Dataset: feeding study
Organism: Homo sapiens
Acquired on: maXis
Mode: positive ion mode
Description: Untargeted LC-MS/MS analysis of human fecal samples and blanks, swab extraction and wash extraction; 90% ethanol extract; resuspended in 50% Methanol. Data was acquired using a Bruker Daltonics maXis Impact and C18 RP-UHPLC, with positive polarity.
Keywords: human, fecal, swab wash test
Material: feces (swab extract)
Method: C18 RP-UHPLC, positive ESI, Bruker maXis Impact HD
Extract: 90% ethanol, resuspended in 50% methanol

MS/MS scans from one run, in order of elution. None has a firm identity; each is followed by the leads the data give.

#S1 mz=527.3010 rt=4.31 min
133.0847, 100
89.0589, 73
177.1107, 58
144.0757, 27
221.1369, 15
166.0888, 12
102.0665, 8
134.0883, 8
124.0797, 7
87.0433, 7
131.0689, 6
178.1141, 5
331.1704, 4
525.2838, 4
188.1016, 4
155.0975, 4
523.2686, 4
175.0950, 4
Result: Small ions: 89.0589 C4H9O2+, 87.0433 C4H7O2+. Often a marker: 89.0589 (polyethylene glycol unit); isomers are possible. Formula: undetermined. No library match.

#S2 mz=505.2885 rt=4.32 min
133.0848, 100 <C6H13O3+>
89.0589, 81 <C4H9O2+>
177.1106, 57 <C8H17O4+>
144.0755, 27
221.1370, 13 <C10H21O5+>
124.0796, 10
102.0665, 10
166.0884, 9
87.0433, 8 <C4H7O2+>
134.0885, 7
484.2983, 7
131.0692, 6 <C6H11O3+>
178.1145, 5
331.1705, 5
155.0975, 5
80.0535, 4
175.0958, 4 <C8H15O4+>
435.2159, 4
Result: Tentative composition C21H45O13+.

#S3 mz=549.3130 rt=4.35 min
133.0845, 100 <C6H13O3+>
89.0587, 72 <C4H9O2+>
177.1105, 54 <C8H17O4+>
144.0754, 30
221.1364, 15 <C10H21O5+>
166.0883, 14
102.0667, 7
134.0881, 7
87.0433, 7 <C4H7O2+>
131.0690, 7 <C6H11O3+>
124.0793, 6
178.1136, 5
90.0623, 4
188.1011, 4
155.0970, 4
479.2419, 4
175.0951, 4
287.1443, 3
Result: C23H49O14+; most likely C23H48O14 as [M+H]+. No structure assigned. Likely class: Organooxygen compounds.
Ranked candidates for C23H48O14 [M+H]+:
  OCCOCCOCCOCCOCCOC(CO)(CO)OCCOCCOCCOCCOCCO (0.18)
  not listed (0.82)

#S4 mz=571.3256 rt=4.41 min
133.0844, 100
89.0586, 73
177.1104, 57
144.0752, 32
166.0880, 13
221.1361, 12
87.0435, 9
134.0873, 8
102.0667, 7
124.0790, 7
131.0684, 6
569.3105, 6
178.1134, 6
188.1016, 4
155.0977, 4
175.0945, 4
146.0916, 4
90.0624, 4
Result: Small ions: 144.0752 C5H10N3O2+, 89.0586 C4H9O2+, 87.0435 C4H7O2+. Often a marker: 89.0586 (polyethylene glycol unit); isomers are possible. Formula: undetermined. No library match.

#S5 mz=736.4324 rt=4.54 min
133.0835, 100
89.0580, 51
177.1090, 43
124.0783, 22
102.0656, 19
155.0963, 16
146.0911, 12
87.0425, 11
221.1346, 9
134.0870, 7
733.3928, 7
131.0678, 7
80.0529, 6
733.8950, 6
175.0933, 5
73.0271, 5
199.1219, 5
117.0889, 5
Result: Small ions: 146.0911 C5H12N3O2+, 89.0580 C4H9O2+, 87.0425 C4H7O2+, 73.0271 C3H5O2+. Often a marker: 89.0580 (polyethylene glycol unit); isomers are possible. Formula: undetermined. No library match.

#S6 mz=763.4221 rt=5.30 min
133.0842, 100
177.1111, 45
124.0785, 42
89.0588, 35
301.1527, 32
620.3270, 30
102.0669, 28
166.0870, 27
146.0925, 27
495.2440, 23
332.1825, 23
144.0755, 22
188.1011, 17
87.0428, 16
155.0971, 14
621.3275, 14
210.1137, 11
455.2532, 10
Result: Small ions: 89.0588 C4H9O2+, 87.0428 C4H7O2+. Often a marker: 89.0588 (polyethylene glycol unit); isomers are possible. Formula: undetermined. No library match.

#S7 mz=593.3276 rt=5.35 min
180.1003, 100
303.1672, 60
343.1625, 19
133.0844, 12
181.1036, 12
468.2448, 11 <C26H34N3O5+>
304.1710, 11
344.1696, 10
124.0755, 10 <C7H10NO+>
89.0584, 9
177.1096, 5
102.0667, 5 <C3H8N3O+>
469.2473, 4
166.0860, 3
301.1517, 3
73.0274, 3
87.0430, 2
Result: [M+H]+ of C33H44N4O6; best candidate, uncertain: Urobilinogen, CCC1=C(C)C(Cc2[nH]c(Cc3[nH]c(CC4NC(=O)C(C)=C4CC)c(C)c3CCC(=O)O)c(CCC(=O)O)c2C)NC1=O. Likely class: Tetrapyrroles and derivatives.
Ranked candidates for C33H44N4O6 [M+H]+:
  Urobilinogen, CCC1=C(C)C(Cc2[nH]c(Cc3[nH]c(CC4NC(=O)C(C)=C4CC)c(C)c3CCC(=O)O)c(CCC(=O)O)c2C)NC1=O (0.59)
  CCC1=C(C)C(Cc2[nH]c(Cc3[nH]c(CC4NC(=O)C(CC)=C4C)c(C)c3CCC(=O)O)c(CCC(=O)O)c2C)NC1=O (0.08)
  not listed (0.33)

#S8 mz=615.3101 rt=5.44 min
313.1506, 100
202.0822, 47
133.0850, 42
325.1505, 41
89.0589, 29
615.3112, 28 <C33H44N4NaO6+ precursor>
177.1106, 24
314.1540, 17
124.0787, 15
102.0672, 14
490.2265, 12
166.0869, 12 <C9H12NO2+>
131.0693, 8 <C6H11O3+>
146.0924, 8
80.0540, 8
146.0556, 8 <C4H8N3O3+>
180.1008, 8
144.0755, 7
Result: [M+Na]+ of C33H44N4O6; best candidate, uncertain: Urobilinogen, CCC1=C(C)C(Cc2[nH]c(Cc3[nH]c(CC4NC(=O)C(C)=C4CC)c(C)c3CCC(=O)O)c(CCC(=O)O)c2C)NC1=O. Likely class: Tetrapyrroles and derivatives.
Ranked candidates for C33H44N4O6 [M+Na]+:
  Urobilinogen, CCC1=C(C)C(Cc2[nH]c(Cc3[nH]c(CC4NC(=O)C(C)=C4CC)c(C)c3CCC(=O)O)c(CCC(=O)O)c2C)NC1=O (0.53)
  CCC1=C(C)C(Cc2[nH]c(Cc3[nH]c(CC4NC(=O)C(CC)=C4C)c(C)c3CCC(=O)O)c(CCC(=O)O)c2C)NC1=O (0.10)
  not listed (0.37)

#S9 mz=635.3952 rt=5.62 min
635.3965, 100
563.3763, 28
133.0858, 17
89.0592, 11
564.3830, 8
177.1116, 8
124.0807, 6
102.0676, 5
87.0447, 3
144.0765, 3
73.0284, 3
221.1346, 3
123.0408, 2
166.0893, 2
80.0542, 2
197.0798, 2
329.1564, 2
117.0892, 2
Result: Small ions: 89.0592 C4H9O2+, 87.0447 C4H7O2+, 73.0284 C3H5O2+. Often a marker: 89.0592 (polyethylene glycol unit); isomers are possible. Formula: undetermined. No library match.

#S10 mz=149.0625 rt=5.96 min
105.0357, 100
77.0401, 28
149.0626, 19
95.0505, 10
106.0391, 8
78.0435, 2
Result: Small ions: 95.0505 C6H7O+. Tentative formulas, best first: C6H13O2S+ (score 0.31, explains 77%). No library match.

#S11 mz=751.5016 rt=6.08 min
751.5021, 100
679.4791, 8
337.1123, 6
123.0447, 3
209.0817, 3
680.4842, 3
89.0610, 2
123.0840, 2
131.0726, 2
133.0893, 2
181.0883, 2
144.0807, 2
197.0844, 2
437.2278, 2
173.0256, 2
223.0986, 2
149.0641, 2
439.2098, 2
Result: Small ions: 144.0807 C10H10N+, 89.0610 C4H9O2+. Often a marker: 89.0610 (polyethylene glycol unit); isomers are possible. Formula: undetermined. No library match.

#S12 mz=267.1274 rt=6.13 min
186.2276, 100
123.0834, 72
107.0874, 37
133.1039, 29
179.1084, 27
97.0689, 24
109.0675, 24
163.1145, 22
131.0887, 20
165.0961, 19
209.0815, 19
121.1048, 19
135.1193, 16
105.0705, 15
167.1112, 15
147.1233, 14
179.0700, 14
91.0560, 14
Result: Small ions: 147.1233 C5H15N4O+, 105.0705 C8H9+. Formula: undetermined. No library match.

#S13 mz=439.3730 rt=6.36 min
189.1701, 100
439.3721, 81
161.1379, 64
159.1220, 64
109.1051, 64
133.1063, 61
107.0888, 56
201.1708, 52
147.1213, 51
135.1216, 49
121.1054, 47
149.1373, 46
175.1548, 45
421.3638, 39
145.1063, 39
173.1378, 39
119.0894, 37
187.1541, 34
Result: Neutral losses: H2O to 421.3638. Formula: undetermined. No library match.

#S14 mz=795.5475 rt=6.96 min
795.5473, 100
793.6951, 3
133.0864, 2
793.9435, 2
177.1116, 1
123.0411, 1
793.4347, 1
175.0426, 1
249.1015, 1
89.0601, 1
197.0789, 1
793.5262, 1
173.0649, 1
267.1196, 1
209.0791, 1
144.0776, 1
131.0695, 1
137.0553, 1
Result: Small ions: 89.0601 C4H9O2+. Often a marker: 89.0601 (polyethylene glycol unit); isomers are possible. Formula: undetermined. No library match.

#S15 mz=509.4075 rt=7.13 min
133.0864, 100
89.0600, 53
177.1134, 24
85.1015, 20 <C6H13+>
189.1649, 14 <C14H21+>
203.1805, 13 <C15H23+>
95.0856, 13 <C7H11+>
123.0803, 10
107.0846, 10 <C8H11+>
71.0858, 10 <C5H11+>
147.1158, 9 <C11H15+>
121.1020, 9 <C9H13+>
423.3626, 9
229.1978, 8
327.2048, 8
177.1629, 7 <C13H21+>
201.1637, 7 <C15H21+>
117.0906, 7 <C6H13O2+>
Result: C27H57O8+; most likely C27H56O8 as [M+H]+. No structure assigned. Likely class: Organooxygen compounds. This scan alone may not settle the call.
Ranked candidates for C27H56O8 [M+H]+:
  CCCCCCCCCCCCCOCCOCCOCCOCCOCCOCCOCCO (0.10)
  CC(C)CCCCCCCCCCOCCOCCOCCOCCOCCOCCOCCO (0.08)
  not listed (0.82)

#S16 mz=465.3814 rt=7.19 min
165.0916, 100 <C10H13O2+>
166.0952, 12
89.0603, 11
133.0861, 9
137.0981, 5
205.1228, 4 <C13H17O2+>
177.1111, 4
444.3599, 2
Result: Tentative composition C25H53O7+.

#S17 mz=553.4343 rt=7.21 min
89.0598, 100 <C4H9O2+>
133.0863, 95 <C6H13O3+>
325.1994, 52
177.1128, 37 <C8H17O4+>
123.0812, 35
267.1220, 30
123.0436, 29 <C7H7O2+>
237.1116, 27 <C13H17O4+>
251.1291, 26 <C14H19O4+>
85.1015, 23 <C6H13+>
209.0801, 23 <C11H13O4+>
181.0855, 23 <C10H13O3+>
551.2769, 21
235.1285, 19
295.1146, 18
355.2841, 17
99.0440, 17 <C5H7O2+>
311.2574, 17
Result: C29H61O9+; most likely C29H60O9 as [M+H]+. No structure assigned. This scan alone may not settle the call.
Ranked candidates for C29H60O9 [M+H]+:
  CCCCCCCCCCCCCOCCOCCOCCOCCOCCOCCOCCOCCO (0.18)
  not listed (0.82)

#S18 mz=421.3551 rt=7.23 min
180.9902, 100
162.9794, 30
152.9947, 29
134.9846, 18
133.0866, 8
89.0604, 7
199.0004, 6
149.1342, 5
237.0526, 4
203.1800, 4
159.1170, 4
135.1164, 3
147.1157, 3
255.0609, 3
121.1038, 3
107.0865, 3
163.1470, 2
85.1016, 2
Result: Tentative composition C23H49O6+. Some main peaks are unassigned, so the spectrum may be mixed.

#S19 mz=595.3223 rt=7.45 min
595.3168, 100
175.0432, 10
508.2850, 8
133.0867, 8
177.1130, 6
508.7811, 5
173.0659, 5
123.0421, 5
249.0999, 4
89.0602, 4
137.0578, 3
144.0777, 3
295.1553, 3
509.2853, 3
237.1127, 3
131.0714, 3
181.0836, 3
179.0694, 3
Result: Small ions: 89.0602 C4H9O2+. Often a marker: 89.0602 (polyethylene glycol unit); isomers are possible. Formula: undetermined. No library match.

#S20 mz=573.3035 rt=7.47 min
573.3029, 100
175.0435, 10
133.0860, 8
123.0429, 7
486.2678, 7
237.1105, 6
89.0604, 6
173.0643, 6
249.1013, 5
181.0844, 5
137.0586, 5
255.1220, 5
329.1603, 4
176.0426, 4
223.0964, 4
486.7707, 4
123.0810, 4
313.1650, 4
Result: Small ions: 89.0604 C4H9O2+. Often a marker: 89.0604 (polyethylene glycol unit); isomers are possible. Formula: undetermined. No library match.

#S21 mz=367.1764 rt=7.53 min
237.1089, 100
123.0809, 66
209.0819, 65 <C11H13O4+>
123.0419, 62
179.1045, 53
367.1720, 46 <C19H27O7+ precursor>
99.0439, 41 <C5H7O2+>
137.0967, 39 <C9H13O+>
121.1010, 38 <C9H13+>
365.1553, 36
223.0977, 30 <C12H15O4+>
195.1010, 29 <C11H15O3+>
307.1583, 29
109.1002, 27 <C8H13+>
183.0659, 27 <C9H11O4+>
135.0818, 25 <C9H11O+>
235.1306, 25 <C14H19O3+>
251.1270, 24 <C14H19O4+>
Result: Tentative composition C19H27O7+. This scan alone may not settle the call.
Ranked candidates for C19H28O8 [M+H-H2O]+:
  Artesunate, CC1CCC2C(C)C(OC(=O)CCC(=O)O)OC3OC4(C)CCC1C32OO4 (0.30)
  not listed (0.70)

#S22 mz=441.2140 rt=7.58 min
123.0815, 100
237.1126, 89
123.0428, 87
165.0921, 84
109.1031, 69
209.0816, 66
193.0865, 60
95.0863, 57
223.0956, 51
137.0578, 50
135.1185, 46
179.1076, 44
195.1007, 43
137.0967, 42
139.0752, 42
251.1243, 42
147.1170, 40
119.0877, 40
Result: Small ions: 147.1170 C11H15+, 95.0863 C7H11+. Formula: undetermined. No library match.

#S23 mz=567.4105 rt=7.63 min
423.3660, 100
201.1661, 60
203.1805, 41 <C15H23+>
123.0424, 31 <C7H7O2+>
163.1485, 30 <C12H19+>
323.1519, 25
95.0866, 25 <C7H11+>
177.1653, 24 <C13H21+>
424.3698, 22
161.1353, 22
187.1503, 22
121.1010, 21 <C9H13+>
217.1991, 20
123.0806, 20
269.2294, 20
133.0988, 19
109.1025, 19 <C8H13+>
189.1648, 18 <C14H21+>
Result: Tentative composition C36H55O5+. This scan alone may not settle the call.

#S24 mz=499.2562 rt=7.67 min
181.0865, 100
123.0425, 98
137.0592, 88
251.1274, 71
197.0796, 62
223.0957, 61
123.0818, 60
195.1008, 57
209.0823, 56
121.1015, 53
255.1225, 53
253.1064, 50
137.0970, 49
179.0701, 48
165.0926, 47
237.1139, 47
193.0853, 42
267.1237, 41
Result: Small ions: 121.1015 C9H13+. Tentative formulas, best first: C25H39O10+ (score 0.13, explains 91%). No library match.

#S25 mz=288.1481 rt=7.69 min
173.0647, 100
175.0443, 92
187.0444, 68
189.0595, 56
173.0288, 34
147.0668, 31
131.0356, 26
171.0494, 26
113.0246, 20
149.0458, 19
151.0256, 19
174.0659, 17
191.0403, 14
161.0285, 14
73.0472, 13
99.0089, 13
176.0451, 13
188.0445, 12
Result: Small ions: 113.0246 C5H5O3+, 99.0089 C4H3O3+. Formula: undetermined. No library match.
